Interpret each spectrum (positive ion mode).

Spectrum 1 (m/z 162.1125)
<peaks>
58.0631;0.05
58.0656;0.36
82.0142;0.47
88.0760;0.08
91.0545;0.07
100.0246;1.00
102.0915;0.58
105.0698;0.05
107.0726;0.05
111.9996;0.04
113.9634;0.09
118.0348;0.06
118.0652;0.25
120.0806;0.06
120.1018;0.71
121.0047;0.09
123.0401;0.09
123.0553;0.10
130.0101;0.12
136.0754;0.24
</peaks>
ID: Ion formula probably C7H16NO3+. Some main peaks are unassigned, so the spectrum may be mixed. RT = 6.9 min

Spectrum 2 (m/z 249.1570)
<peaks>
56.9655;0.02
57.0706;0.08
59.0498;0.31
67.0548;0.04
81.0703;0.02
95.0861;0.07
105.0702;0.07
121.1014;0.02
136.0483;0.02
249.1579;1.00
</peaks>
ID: By mass alone: 121.1014 C9H13+, 81.0703 C6H9+. RT = 6.9 min

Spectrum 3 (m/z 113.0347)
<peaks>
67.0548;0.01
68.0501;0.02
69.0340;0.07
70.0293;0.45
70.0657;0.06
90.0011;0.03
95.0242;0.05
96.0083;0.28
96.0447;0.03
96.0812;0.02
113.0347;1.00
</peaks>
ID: Tentatively Uracil, O=c1cc[nH]c(=O)[nH]1 or a related isomer (C4H4N2O2, [M+H]+). RT = 6.9 min.
Annotated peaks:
- 70.0293 C3H4NO+
- 95.0242 C4H3N2O+
- 96.0083 C4H2NO2+
- 113.0347 precursor
Candidates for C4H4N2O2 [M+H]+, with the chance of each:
- Uracil, O=c1cc[nH]c(=O)[nH]1, p=0.49
- none of these, p=0.51

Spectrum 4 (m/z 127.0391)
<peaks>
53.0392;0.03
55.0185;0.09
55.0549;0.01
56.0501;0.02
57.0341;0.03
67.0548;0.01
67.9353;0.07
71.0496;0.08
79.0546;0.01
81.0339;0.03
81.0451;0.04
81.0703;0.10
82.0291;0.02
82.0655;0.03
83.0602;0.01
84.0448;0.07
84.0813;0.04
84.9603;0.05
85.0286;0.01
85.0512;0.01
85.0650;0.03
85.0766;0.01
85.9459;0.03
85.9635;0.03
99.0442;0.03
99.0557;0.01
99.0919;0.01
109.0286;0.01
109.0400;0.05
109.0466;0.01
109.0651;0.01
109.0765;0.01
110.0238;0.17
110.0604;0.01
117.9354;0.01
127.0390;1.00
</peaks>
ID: Mass differences fit CO to 99.0442, CH2O2 to 81.0339, C2H2O3 to 53.0392. By mass alone: 109.0286 C6H5O2+, 99.0442 C5H7O2+, 85.0286 C4H5O2+, 82.0291 C4H4NO+, 81.0451 C4H5N2+, 81.0339 C5H5O+, 79.0546 C6H7+. RT = 6.9 min

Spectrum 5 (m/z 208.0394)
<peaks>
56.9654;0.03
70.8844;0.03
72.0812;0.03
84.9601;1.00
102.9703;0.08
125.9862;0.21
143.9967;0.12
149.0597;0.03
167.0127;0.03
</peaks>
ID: Likely inorganic or metal-containing ion. RT = 6.9 min

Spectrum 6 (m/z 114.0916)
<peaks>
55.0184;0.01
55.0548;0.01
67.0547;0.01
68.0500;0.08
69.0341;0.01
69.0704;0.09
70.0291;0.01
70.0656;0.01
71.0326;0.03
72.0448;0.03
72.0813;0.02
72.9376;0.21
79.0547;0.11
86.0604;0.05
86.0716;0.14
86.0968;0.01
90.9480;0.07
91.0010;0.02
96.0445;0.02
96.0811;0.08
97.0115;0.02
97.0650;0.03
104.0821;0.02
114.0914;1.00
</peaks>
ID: [M+H]+ of C6H11NO; best candidate, uncertain: Caprolactam, OC1=NCCCCC1. RT = 6.9 min

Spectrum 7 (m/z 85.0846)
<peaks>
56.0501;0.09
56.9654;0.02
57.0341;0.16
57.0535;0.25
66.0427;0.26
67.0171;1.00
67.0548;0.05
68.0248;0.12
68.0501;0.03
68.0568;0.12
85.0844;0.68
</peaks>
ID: Mass differences fit C2H4 to 57.0535. RT = 7.0 min

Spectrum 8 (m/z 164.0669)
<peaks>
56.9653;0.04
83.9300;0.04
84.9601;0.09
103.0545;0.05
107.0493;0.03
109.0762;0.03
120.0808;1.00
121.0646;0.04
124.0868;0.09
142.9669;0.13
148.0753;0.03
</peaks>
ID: By mass alone: 103.0545 C8H7+. RT = 7.0 min

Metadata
Mass spectrometer: Q Exactive Plus
Study design: Large intestine from mice infected with Trypanosoma cruzi or uninfected, treated with carnitine, benznidazole or vehicle during acute Chagas disease. The study examines metabolic effects of treatment on the tissue.
Run type: blank
Project: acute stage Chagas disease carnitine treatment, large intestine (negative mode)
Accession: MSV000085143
